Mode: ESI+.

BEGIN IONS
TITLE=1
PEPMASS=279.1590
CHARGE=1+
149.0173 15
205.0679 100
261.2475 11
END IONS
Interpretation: Composition C16H23O4+; not identified further. A better scan would help confirm this. Much of the strong signal is not assigned to this ion. Retention time: 11.3 min.

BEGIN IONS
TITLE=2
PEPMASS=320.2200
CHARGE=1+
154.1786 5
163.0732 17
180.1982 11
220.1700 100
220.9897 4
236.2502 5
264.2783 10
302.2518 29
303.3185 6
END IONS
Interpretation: Ion C19H30NO3+, likely [M+H]+ of C19H29NO3; structure open. A better scan would help confirm this. Retention time: 10.8 min.
Possible structures for C19H29NO3 [M+H]+ (probability): Cc1ccc(C(=O)OCCN2C(C)(C)CC(O)CC2(C)C)cc1 (in silico), p=0.13; not listed, p=0.87

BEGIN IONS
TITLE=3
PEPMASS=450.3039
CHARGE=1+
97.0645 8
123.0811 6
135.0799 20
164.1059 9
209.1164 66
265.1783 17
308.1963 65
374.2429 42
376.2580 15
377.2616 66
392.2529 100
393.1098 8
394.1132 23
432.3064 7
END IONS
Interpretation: By mass alone: 123.0811 C8H11O+. No confident formula. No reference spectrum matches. Retention time: 10.6 min.

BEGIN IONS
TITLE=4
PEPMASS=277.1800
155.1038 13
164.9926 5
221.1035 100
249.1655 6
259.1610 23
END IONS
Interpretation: Composition C17H25O3+; not identified further. A better scan would help confirm this. Much of the strong signal is not assigned to this ion. Retention time: 11.1 min.

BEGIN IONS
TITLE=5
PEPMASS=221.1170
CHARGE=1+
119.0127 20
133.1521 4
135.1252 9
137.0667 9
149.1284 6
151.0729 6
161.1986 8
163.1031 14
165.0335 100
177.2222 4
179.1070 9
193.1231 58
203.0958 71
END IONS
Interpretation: Mass differences fit CO to 193.1231. Composition C13H17O3+; not identified further. A better scan would help confirm this. Much of the strong signal is not assigned to this ion. Retention time: 11.1 min.

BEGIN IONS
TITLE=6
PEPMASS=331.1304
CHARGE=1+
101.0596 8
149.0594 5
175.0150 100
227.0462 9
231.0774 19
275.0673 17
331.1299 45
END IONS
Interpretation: Mass differences fit C4H8 to 275.0673. Peaks explained: 275.0673 C11H16O6P+, 231.0774 C10H16O4P+, 227.0462 C10H12O4P+, 175.0150 C6H8O4P+, 149.0594 C9H9O2+, 101.0596 C5H9O2+. Tentative composition C15H24O6P+. Retention time: 10.6 min.
Possible structures for C15H23O6P [M+H]+ (probability): CCCCOP(=O)(OCC1(CO)COC1)Oc1ccccc1 (in silico), p=0.15; not listed, p=0.85

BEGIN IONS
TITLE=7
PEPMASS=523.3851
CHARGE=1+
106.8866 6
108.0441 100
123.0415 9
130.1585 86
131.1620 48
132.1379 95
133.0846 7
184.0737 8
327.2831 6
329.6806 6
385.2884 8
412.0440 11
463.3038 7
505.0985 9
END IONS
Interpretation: By mass alone: 132.1379 C7H18NO+, 130.1585 C8H20N+. No confident formula. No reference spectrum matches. Retention time: 11.1 min.

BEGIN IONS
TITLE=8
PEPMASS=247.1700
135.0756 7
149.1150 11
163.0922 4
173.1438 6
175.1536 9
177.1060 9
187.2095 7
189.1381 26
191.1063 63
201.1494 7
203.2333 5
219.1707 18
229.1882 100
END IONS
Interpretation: Mass differences fit C4H8 to 191.1063. Composition C16H23O2+; not identified further. A better scan would help confirm this. Much of the strong signal is not assigned to this ion. Retention time: 10.7 min.

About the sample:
Organism: Homo sapiens
MS platform: LTQ Orbitrap Velos
Preparation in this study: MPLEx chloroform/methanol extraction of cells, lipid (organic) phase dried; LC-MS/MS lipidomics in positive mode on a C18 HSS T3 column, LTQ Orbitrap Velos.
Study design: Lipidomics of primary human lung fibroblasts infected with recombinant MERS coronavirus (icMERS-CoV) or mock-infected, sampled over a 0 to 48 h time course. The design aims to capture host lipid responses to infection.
Treatment: icMERS-CoV infection
Material: primary lung fibroblasts
Time: 48 h
Method: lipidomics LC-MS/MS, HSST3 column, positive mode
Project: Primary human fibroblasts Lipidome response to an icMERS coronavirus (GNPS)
